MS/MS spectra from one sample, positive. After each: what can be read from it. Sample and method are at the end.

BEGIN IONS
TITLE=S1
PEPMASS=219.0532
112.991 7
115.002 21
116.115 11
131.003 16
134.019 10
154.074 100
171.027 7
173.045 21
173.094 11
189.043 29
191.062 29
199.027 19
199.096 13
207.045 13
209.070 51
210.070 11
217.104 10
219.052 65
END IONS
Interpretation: Neutral losses: CH2O to 189.043. No confident formula. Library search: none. Retention 3.5 min.

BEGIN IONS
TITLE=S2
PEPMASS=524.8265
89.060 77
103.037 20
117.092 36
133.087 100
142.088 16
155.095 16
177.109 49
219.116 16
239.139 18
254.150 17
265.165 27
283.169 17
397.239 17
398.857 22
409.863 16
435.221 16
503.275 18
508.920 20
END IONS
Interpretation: Fragments with one fitting formula: 142.088 C7H12NO2+, 89.060 C4H9O2+. Commonly read as 89.060 (polyethylene glycol unit), though other structures fit. No confident formula. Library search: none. Retention 3.5 min.

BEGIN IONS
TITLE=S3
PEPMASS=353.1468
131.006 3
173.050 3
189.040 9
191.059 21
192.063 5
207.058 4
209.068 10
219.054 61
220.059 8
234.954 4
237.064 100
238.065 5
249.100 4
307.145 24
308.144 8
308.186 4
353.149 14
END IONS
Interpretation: Best ion formula, uncertain: C20H21N2O4+. This scan alone may not settle the call. Confidence 0.64. Retention 3.6 min.
Assigned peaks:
- 191.059 C13H7N2+
- 237.064 C14H9N2O2+
- 307.145 C19H19N2O2+ (CH2O2 lost)
- 353.149 precursor

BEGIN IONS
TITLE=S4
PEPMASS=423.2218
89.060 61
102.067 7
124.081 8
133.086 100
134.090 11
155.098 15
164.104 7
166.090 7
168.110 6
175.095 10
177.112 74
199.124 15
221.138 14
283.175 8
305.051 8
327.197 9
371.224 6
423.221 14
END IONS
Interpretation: Fragments with one fitting formula: 89.060 C4H9O2+. Commonly read as 89.060 (polyethylene glycol unit), though other structures fit. No confident formula. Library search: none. Retention 3.6 min.

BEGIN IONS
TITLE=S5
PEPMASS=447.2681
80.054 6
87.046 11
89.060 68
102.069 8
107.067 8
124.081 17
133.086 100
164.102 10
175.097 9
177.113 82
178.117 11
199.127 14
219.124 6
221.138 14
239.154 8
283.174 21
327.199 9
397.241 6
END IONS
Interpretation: Fragments with one fitting formula: 89.060 C4H9O2+, 87.046 C4H7O2+. Commonly read as 89.060 (polyethylene glycol unit), though other structures fit. No confident formula. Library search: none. Retention 3.7 min.

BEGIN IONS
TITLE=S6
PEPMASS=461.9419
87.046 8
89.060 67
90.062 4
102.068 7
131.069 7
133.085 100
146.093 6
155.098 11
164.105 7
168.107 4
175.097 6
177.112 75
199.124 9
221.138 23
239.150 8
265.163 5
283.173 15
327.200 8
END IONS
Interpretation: Fragments with one fitting formula: 89.060 C4H9O2+, 87.046 C4H7O2+. Commonly read as 89.060 (polyethylene glycol unit), though other structures fit. No confident formula. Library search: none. Retention 3.7 min.

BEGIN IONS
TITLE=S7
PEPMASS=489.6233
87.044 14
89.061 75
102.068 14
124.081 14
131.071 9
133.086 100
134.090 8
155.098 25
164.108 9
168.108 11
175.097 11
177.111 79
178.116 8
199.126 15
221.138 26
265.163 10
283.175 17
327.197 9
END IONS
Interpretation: Fragments with one fitting formula: 89.061 C4H9O2+, 87.044 C4H7O2+. Commonly read as 89.061 (polyethylene glycol unit), though other structures fit. No confident formula. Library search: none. Retention 3.8 min.

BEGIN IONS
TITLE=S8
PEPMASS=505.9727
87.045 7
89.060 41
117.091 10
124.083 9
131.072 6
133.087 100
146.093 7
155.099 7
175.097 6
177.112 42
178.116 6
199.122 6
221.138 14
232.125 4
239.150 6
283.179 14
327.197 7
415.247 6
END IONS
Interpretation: Fragments with one fitting formula: 89.060 C4H9O2+, 87.045 C4H7O2+. Commonly read as 89.060 (polyethylene glycol unit), though other structures fit. No confident formula. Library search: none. Retention 3.8 min.

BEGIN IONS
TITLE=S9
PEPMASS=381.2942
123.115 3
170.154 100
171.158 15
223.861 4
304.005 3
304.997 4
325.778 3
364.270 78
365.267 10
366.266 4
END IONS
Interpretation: Neutral losses: NH3 to 364.270. Ranked ion formulas (unconfirmed): C18H41N2O6+ (49% of fragment height). Under C18H41N2O6+: peaks explained: 365.267 C17H37N2O6+, 364.270 C18H38NO6+, 170.154 C10H20NO+. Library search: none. Retention 4.0 min.

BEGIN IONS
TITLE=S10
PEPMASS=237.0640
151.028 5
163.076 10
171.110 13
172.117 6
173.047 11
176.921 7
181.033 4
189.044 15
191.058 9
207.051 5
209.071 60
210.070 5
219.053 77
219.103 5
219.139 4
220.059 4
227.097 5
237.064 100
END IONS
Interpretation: Reads as metal adduct ion. Confidence 0.87. Retention 4.1 min.

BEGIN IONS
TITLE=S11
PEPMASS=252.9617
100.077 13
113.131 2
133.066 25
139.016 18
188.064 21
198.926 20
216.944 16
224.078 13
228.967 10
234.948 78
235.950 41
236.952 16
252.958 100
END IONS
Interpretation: Reads as inorganic or metal-containing ion. This scan alone may not settle the call. Confidence 0.67. Retention 4.3 min.

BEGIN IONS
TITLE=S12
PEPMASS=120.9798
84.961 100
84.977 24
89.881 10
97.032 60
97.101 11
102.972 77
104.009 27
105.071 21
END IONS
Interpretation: Reads as calcium adduct ion (CaCH5O4+). This scan alone may not settle the call. Confidence 0.78. Retention 4.3 min.

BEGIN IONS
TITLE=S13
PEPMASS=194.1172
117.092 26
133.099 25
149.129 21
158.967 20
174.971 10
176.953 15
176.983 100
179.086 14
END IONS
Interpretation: Best ion formula, uncertain: C11H16NO2+. Much of the strong signal is not assigned to this ion. Retention 4.5 min.

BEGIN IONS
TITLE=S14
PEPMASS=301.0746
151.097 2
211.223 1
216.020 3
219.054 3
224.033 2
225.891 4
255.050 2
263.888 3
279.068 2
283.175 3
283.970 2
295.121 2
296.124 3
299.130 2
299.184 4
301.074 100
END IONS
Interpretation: Best ion formula, uncertain: C18H15NaOP+. Another ion of the same compound would help confirm this. Retention 4.5 min.

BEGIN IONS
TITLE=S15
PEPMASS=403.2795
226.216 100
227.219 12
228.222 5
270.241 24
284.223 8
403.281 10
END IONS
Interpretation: Best ion formula, uncertain: C20H39N2O6+. Likely class: Carboxylic acids and derivatives. Confidence 0.67. Retention 4.5 min.
Assigned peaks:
- 226.216 C14H28NO+
- 270.241 C16H32NO2+
- 284.223 C16H30NO3+
- 403.281 precursor
Candidates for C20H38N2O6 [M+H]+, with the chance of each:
- CCCCCCCCCCCC(=O)N(CCO)CCN(CC(=O)O)CC(=O)O, p=0.28
- CCCCCCCCCCCC(=O)NCCN(CCOCC(=O)O)CC(=O)O, p=0.10
- not listed, p=0.62

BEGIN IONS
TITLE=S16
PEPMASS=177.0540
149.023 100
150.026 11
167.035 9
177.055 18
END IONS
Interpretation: Best ion formula, uncertain: C10H9O3+. May be an in-source fragment. Confidence 0.85. Retention 4.7 min.
Assigned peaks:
- 149.023 C8H5O3+ (C2H4 lost)
- 177.055 precursor

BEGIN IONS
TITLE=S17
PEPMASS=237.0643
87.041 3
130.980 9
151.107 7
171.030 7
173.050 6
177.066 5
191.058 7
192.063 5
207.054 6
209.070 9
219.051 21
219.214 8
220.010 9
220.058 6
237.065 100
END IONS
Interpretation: Reads as metal adduct ion. This scan alone may not settle the call. Confidence 0.85. Retention 4.8 min.

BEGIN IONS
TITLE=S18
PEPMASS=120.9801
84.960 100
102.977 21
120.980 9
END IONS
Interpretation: Reads as inorganic or metal-containing ion. This scan alone may not settle the call. Confidence 0.78. Retention 4.8 min.

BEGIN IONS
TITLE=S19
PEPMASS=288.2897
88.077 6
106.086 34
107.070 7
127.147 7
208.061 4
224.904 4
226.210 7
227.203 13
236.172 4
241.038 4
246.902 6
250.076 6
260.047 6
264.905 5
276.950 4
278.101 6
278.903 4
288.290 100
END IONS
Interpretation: Best ion formula, uncertain: C17H38NO2+. Retention 4.9 min.

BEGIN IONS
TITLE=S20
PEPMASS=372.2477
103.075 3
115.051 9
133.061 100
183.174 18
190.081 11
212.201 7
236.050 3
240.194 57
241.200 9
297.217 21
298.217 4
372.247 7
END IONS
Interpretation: Likely CCCCCCCCCCCC(=O)NCC(=O)NCC(=O)NCC(=O)O or a close isomer (C18H33N3O5, [M+H]+). Confidence 0.72. Retention 4.9 min.
Assigned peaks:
- 115.051 C4H7N2O2+
- 133.061 C4H9N2O3+
- 183.174 C12H23O+
- 190.081 C6H12N3O4+
- 212.201 C13H26NO+
- 240.194 C14H26NO2+
- 297.217 C16H29N2O3+ (C2H5NO2 lost)
Candidates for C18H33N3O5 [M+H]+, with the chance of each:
- CCCCCCCCCCCC(=O)NCC(=O)NCC(=O)NCC(=O)O, p=0.72
- not listed, p=0.28

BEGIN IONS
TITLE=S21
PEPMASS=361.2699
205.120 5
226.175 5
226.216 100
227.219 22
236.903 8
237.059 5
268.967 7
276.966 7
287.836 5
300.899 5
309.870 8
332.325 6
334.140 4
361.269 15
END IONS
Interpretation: Best ion formula, uncertain: C18H37N2O5+. This scan alone may not settle the call. Confidence 0.71. Retention 4.9 min.
Assigned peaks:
- 205.120 C8H17N2O4+
- 226.216 C14H28NO+
- 361.269 precursor
Candidates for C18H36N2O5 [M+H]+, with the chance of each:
- CCCCCCCCCCCC(=O)NCCN(CC(=O)O)C(O)CO, p=0.28
- not listed, p=0.72

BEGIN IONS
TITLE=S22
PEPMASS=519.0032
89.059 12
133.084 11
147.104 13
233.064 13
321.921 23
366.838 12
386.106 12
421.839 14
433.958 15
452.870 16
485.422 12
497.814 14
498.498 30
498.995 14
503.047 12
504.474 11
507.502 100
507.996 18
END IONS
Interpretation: Neutral losses: HF to 498.995. Fragments with one fitting formula: 89.059 C4H9O2+. No confident formula. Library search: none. Retention 4.9 min.

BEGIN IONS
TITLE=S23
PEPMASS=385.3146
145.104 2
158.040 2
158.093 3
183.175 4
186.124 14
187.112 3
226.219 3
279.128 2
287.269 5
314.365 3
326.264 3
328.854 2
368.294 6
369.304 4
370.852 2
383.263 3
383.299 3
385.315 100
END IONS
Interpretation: Tentatively Ethyl lauroyl arginate, CCCCCCCCCCCC(=O)NC(CCCN=C(N)N)C(=O)OCC or a related isomer (C20H40N4O3, [M+H]+). This scan alone may not settle the call. Confidence 0.54. Retention 5.0 min.
Assigned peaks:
- 158.093 C6H12N3O2+
- 183.175 C12H23O+
- 186.124 C8H16N3O2+
- 187.112 C13H15O+
- 226.219 C14H28NO+
- 287.269 C16H35N2O2+ (C4H6N2O lost)
- 368.294 C20H38N3O3+ (NH3 lost)
- 385.315 precursor
Candidates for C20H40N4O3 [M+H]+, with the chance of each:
- Ethyl lauroyl arginate, CCCCCCCCCCCC(=O)NC(CCCN=C(N)N)C(=O)OCC, p=0.54
- not listed, p=0.46

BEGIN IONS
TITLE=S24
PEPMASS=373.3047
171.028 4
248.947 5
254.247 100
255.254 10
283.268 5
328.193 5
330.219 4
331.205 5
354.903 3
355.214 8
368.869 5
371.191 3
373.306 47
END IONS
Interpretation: Tentatively CCCCCCCCCCCCCC(=O)NCCN(CCO)CC(=O)O or a related isomer (C20H40N2O4, [M+H]+). Likely class: Carboxylic acids and derivatives. This scan alone may not settle the call. Confidence 0.56. Retention 5.1 min.
Assigned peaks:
- 254.247 C16H32NO+
- 373.306 precursor
Candidates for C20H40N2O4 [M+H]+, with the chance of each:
- CCCCCCCCCCCCCC(=O)NCCN(CCO)CC(=O)O, p=0.56
- not listed, p=0.44

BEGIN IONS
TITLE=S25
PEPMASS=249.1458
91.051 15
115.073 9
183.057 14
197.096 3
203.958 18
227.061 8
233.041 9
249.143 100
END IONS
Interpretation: Best ion formula, uncertain: C13H22NaO3+. Another ion of the same compound would help confirm this. Retention 5.2 min.

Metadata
Organism: Homo sapiens
MS platform: maXis
Preparation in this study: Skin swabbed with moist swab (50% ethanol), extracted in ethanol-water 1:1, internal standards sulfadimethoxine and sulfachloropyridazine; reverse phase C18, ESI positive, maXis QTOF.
This injection: clinical group: healthy; extract: ethanol-water 1:1; material: facial skin swab; method: C18 reverse phase, ESI positive, maXis
Title: Shiseido skin samples
